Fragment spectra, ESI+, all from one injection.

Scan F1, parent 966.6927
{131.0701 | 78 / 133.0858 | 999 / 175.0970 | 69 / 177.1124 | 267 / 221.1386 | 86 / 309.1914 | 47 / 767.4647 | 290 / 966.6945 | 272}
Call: Likely formula C47H96O18 ([M+NH4]+, ion C47H100NO18+). Confidence 0.80. RT 10.9 min.
Annotated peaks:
- 131.0701 C6H11O3+
- 175.0970 C8H15O4+
- 177.1124 C8H17O4+
- 221.1386 C10H21O5+
- 966.6945 C47H100NO18+ precursor
Possible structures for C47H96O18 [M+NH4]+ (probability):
- 0.30 CCCCCCCCCCCCCOCCOCCOCCOCCOCCOCCOCCOCCOCCOCCOCCOCCOCCOCCOCCOCCOCCO
- 0.08 CC(C)CCCCCCCCCCOCCOCCOCCOCCOCCOCCOCCOCCOCCOCCOCCOCCOCCOCCOCCOCCOCCO
- 0.62 not listed

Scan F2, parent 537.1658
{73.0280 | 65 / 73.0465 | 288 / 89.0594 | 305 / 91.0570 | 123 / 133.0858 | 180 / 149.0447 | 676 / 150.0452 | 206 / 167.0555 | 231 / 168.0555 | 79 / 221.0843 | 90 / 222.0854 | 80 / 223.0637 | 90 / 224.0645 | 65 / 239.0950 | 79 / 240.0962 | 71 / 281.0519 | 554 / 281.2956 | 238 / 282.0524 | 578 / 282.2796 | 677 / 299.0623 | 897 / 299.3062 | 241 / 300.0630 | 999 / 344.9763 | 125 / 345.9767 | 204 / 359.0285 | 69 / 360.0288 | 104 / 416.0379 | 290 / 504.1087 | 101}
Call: Fragments with one fitting formula: 168.0555 C10H6N3+, 167.0555 C6H7N4O2+, 89.0594 C4H9O2+, 73.0280 C3H5O2+. Possible markers: 89.0594 (polyethylene glycol unit). RT 11.0 min.

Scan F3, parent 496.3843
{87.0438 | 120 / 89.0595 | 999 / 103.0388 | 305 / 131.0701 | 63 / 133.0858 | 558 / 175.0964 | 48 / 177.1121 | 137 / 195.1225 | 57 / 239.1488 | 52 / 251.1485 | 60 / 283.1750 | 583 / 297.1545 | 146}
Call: Likely formula C25H50O8 ([M+NH4]+, ion C25H54NO8+). Confidence 0.89. RT 11.0 min.
Annotated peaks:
- 87.0438 C4H7O2+
- 89.0595 C4H9O2+
- 103.0388 C4H7O3+
- 131.0701 C6H11O3+
- 175.0964 C8H15O4+
- 177.1121 C8H17O4+
- 195.1225 C8H19O5+
- 239.1488 C10H23O6+
- 251.1485 C11H23O6+
- 283.1750 C12H27O7+
- 297.1545 C12H25O8+

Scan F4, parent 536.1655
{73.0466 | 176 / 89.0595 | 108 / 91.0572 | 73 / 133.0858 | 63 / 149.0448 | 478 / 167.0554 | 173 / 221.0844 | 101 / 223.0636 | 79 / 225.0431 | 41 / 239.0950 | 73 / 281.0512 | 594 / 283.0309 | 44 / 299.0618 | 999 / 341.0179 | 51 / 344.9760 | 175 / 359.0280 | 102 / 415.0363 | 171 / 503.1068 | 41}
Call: Fragments with one fitting formula: 89.0595 C4H9O2+. RT 10.9 min.

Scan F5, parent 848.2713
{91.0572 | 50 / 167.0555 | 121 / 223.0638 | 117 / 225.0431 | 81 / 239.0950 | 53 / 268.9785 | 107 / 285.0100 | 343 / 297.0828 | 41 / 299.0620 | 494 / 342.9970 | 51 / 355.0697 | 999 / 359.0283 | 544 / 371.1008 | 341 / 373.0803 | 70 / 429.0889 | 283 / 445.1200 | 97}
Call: Likely siloxane background ion. Confidence 0.95. RT 11.0 min.

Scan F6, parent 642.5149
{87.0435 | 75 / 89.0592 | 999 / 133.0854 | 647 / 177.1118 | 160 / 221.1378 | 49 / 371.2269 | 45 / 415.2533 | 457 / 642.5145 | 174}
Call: Likely formula C33H68O10 ([M+NH4]+, ion C33H72NO10+). Confidence 0.87. RT 11.1 min.
Annotated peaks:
- 87.0435 C4H7O2+
- 89.0592 C4H9O2+
- 177.1118 C8H17O4+
- 221.1378 C10H21O5+
- 371.2269 C16H35O9+
- 415.2533 C18H39O10+
- 642.5145 C33H72NO10+ precursor
Possible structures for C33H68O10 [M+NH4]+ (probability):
- 0.46 CCCCCCCCCCCCCCCOCCOCCOCCOCCOCCOCCOCCOCCOCCO
- 0.03 CCCCCCCCCCCCCC(C)OCCOCCOCCOCCOCCOCCOCCOCCOCCO (in silico)
- 0.51 not listed

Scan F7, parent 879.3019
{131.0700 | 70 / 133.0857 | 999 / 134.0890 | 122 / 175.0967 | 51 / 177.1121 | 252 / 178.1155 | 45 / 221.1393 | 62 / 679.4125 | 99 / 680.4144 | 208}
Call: Fragments with one fitting formula: 131.0700 C6H11O3+. RT 10.9 min.

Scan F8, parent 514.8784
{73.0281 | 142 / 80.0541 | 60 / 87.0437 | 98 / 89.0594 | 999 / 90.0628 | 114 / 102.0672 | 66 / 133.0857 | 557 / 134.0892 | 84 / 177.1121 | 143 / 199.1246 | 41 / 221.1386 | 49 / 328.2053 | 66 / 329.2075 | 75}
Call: Fragments with one fitting formula: 89.0594 C4H9O2+, 87.0437 C4H7O2+, 73.0281 C3H5O2+. Possible markers: 89.0594 (polyethylene glycol unit). RT 11.0 min.

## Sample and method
Instrument: Orbitrap ID-X
Sample: run type: standard; method: Orbitrap ID-X LC-MS/MS
Title: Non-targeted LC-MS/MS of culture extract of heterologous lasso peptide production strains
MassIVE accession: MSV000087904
